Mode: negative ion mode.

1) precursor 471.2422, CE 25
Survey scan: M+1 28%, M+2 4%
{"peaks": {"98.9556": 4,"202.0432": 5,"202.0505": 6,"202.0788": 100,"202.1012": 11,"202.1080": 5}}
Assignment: Tentatively CC(CCC(=O)O)C1CCC2C3CCC4CC(OS(=O)(=O)O)CCC4(C)C3CC(O)C12C or a related isomer (C24H40O7S, [M-H]-). (p = 0.50). Retention 25.5 min.
Structure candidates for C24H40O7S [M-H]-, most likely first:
  Chenodeoxycholic acid sulfate, CC(CCC(=O)O)C1CCC2C3C(OS(=O)(=O)O)CC4CC(O)CCC4(C)C3CCC12C (8%)
  deoxycholic acid 12-sulfate, CC(CCC(=O)O)C1CCC2C3CCC4CC(O)CCC4(C)C3CC(OS(=O)(=O)O)C12C (7%)
  deoxycholic acid sulfate, CC(CCC(=O)OS(=O)(=O)O)C1CCC2C3C(O)CC4CCCCC4(C)C3CC(O)C12C (5%)
  CC(CCC(=O)O)C1CCC2C3CCC4CC(OS(=O)(=O)O)CCC4(C)C3CC(O)C12C (3%)
  none of these (77%)

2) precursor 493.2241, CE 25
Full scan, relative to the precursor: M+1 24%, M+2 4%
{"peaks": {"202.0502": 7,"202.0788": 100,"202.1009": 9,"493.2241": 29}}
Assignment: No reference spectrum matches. No confident formula. Retention 25.6 min.

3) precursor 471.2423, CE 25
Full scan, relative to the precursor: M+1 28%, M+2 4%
{"peaks": {"96.9598": [32, "HO4S-"],"98.9556": 5,"202.0788": 100,"202.1012": 13}}
Assignment: Best ion formula, uncertain: C24H39O7S-. (p = 0.50). Retention 25.6 min.
Structure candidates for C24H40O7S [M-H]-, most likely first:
  Chenodeoxycholic acid sulfate, CC(CCC(=O)O)C1CCC2C3C(OS(=O)(=O)O)CC4CC(O)CCC4(C)C3CCC12C (8%)
  deoxycholic acid 12-sulfate, CC(CCC(=O)O)C1CCC2C3CCC4CC(O)CCC4(C)C3CC(OS(=O)(=O)O)C12C (7%)
  deoxycholic acid sulfate, CC(CCC(=O)OS(=O)(=O)O)C1CCC2C3C(O)CC4CCCCC4(C)C3CC(O)C12C (5%)
  CC(CCC(=O)O)C1CCC2C3CCC4CC(OS(=O)(=O)O)CCC4(C)C3CC(O)C12C (3%)
  none of these (77%)

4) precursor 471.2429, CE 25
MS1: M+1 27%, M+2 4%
{"peaks": {"96.9599": [6, "HO4S-"],"98.9557": 8,"202.0503": 8,"202.0788": 100,"202.1010": 10}}
Assignment: Best ion formula, uncertain: C24H39O7S-. (p = 0.50). Retention 25.7 min.
Structure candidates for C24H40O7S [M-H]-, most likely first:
  Chenodeoxycholic acid sulfate, CC(CCC(=O)O)C1CCC2C3C(OS(=O)(=O)O)CC4CC(O)CCC4(C)C3CCC12C (8%)
  deoxycholic acid 12-sulfate, CC(CCC(=O)O)C1CCC2C3CCC4CC(O)CCC4(C)C3CC(OS(=O)(=O)O)C12C (7%)
  deoxycholic acid sulfate, CC(CCC(=O)OS(=O)(=O)O)C1CCC2C3C(O)CC4CCCCC4(C)C3CC(O)C12C (5%)
  CC(CCC(=O)O)C1CCC2C3CCC4CC(OS(=O)(=O)O)CCC4(C)C3CC(O)C12C (3%)
  none of these (77%)

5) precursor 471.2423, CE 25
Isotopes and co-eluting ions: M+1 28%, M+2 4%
{"peaks": {"96.9598": [26, "HO4S-"],"98.9557": 5,"202.0788": 100,"202.1010": 12,"202.1074": 5,"202.8870": 6}}
Assignment: Best ion formula, uncertain: C24H39O7S-. (p = 0.50). Retention 25.8 min.
Structure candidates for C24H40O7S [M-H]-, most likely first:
  Chenodeoxycholic acid sulfate, CC(CCC(=O)O)C1CCC2C3C(OS(=O)(=O)O)CC4CC(O)CCC4(C)C3CCC12C (8%)
  deoxycholic acid 12-sulfate, CC(CCC(=O)O)C1CCC2C3CCC4CC(O)CCC4(C)C3CC(OS(=O)(=O)O)C12C (7%)
  deoxycholic acid sulfate, CC(CCC(=O)OS(=O)(=O)O)C1CCC2C3C(O)CC4CCCCC4(C)C3CC(O)C12C (5%)
  CC(CCC(=O)O)C1CCC2C3CCC4CC(OS(=O)(=O)O)CCC4(C)C3CC(O)C12C (3%)
  none of these (77%)

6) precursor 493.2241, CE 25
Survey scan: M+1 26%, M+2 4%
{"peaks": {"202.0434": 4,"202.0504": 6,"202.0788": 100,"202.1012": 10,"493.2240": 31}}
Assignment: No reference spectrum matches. No confident formula. Retention 25.9 min.

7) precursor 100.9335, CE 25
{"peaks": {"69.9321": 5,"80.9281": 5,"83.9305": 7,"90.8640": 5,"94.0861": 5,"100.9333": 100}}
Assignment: Reads as inorganic or metal-containing ion. (p = 0.65). Retention 25.9 min.

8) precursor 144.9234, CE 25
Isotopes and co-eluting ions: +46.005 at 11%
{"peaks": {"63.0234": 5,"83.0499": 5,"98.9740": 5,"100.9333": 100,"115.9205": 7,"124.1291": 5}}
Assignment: Reads as inorganic or metal-containing ion. (p = 0.80). Retention 26.0 min.

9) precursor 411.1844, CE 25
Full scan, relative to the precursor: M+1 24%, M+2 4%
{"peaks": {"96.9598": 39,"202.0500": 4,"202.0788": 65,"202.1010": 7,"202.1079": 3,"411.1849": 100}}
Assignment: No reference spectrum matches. Tentative formulas, best first: C21H31O6S-, score 0.27. Retention 26.0 min.

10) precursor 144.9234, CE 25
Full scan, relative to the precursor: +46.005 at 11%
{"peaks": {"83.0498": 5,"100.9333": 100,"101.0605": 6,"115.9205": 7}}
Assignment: Reads as inorganic or metal-containing ion. (p = 0.80). Retention 26.1 min.

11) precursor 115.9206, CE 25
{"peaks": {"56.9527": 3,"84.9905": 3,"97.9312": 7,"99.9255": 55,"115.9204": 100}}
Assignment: Reads as inorganic or metal-containing ion. (p = 0.65). Retention 26.3 min.

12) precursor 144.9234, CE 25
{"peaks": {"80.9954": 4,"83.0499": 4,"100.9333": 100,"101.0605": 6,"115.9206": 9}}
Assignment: Probably not a sample metabolite as such: iron adduct ion, FeC2HO4-. (p = 0.77). Retention 26.3 min.

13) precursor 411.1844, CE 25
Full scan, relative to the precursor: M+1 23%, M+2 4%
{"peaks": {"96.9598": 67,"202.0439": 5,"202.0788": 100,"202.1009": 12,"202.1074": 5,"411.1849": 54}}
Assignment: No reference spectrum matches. Tentative formulas, best first: C21H31O6S-, score 0.29. Retention 26.4 min.

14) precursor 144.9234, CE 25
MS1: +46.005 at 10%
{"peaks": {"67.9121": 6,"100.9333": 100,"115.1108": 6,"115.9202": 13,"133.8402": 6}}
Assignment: Reads as inorganic or metal-containing ion. (p = 0.65). Retention 26.7 min.

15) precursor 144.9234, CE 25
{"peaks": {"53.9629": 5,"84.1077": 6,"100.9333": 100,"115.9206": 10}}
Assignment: Reads as inorganic or metal-containing ion. (p = 0.65). Retention 29.0 min.

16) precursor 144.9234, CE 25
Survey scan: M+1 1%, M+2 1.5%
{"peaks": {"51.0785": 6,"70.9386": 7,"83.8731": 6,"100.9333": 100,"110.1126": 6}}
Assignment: Reads as inorganic or metal-containing ion. (p = 0.65). Retention 29.3 min.

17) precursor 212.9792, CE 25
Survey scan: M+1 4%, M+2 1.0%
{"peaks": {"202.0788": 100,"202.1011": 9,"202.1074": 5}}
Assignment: Ion formula C4F7O2-; adduct and structure open. Much of the strong signal is not assigned to this ion. Retention 29.3 min.

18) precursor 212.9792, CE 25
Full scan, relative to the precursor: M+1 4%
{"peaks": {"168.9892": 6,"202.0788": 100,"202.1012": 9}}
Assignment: Ion formula C4F7O2-; adduct and structure open. Much of the strong signal is not assigned to this ion. Retention 30.2 min.

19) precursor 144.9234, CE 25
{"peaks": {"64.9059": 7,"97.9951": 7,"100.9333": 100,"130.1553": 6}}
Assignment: Reads as inorganic or metal-containing ion. (p = 0.65). Retention 31.0 min.

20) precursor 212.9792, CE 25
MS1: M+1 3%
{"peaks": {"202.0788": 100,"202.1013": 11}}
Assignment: Ion formula C4F7O2-; adduct and structure open. Much of the strong signal is not assigned to this ion. Retention 31.3 min.

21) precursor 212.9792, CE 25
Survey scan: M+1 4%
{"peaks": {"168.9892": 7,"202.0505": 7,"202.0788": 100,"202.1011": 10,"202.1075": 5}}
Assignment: Ion formula C4F7O2-; adduct and structure open. Much of the strong signal is not assigned to this ion. Retention 31.6 min.

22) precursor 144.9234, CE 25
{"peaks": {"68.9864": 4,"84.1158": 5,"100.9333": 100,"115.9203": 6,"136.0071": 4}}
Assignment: Reads as inorganic or metal-containing ion. (p = 0.65). Retention 31.6 min.

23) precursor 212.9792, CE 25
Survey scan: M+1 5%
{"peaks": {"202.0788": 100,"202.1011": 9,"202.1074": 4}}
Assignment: Ion formula C4F7O2-; adduct and structure open. Much of the strong signal is not assigned to this ion. Retention 31.8 min.

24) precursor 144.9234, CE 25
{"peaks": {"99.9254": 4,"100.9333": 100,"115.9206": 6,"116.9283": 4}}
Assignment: Reads as inorganic or metal-containing ion. (p = 0.80). Retention 31.8 min.

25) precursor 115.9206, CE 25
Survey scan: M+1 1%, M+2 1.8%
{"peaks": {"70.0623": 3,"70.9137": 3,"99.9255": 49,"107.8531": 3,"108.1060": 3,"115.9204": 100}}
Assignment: Reads as inorganic or metal-containing ion. (p = 0.65). Retention 31.8 min.

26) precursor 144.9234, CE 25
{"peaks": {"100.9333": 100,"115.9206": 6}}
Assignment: Reads as inorganic or metal-containing ion. (p = 0.65). Retention 32.2 min.

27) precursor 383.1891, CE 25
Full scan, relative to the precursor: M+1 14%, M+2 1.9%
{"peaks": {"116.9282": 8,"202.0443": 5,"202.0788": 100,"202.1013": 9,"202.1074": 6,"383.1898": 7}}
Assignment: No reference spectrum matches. Tentative formulas, best first: C20H31O5S-, score 0.08. Retention 32.2 min.

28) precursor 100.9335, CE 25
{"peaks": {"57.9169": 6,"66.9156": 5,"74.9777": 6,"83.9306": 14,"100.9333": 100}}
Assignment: Reads as inorganic or metal-containing ion. (p = 0.65). Retention 32.5 min.

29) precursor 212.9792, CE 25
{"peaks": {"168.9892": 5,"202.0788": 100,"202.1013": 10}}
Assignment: Ion formula C4F7O2-; adduct and structure open. Much of the strong signal is not assigned to this ion. Retention 35.0 min.

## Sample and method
Organism or sample type: Homo sapiens
Acquired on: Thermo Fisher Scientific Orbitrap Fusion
Extract: methanol
Clinical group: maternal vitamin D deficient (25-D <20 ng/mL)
Material: infant stool
Run details: chromatography: Reversed phase; Phenomenex Luna C18 (100 mm x 1 mm, 3-micron, 100 angstrom Pore); vitamin d status: Low; sample source: Infant Stool MS Ionization
Data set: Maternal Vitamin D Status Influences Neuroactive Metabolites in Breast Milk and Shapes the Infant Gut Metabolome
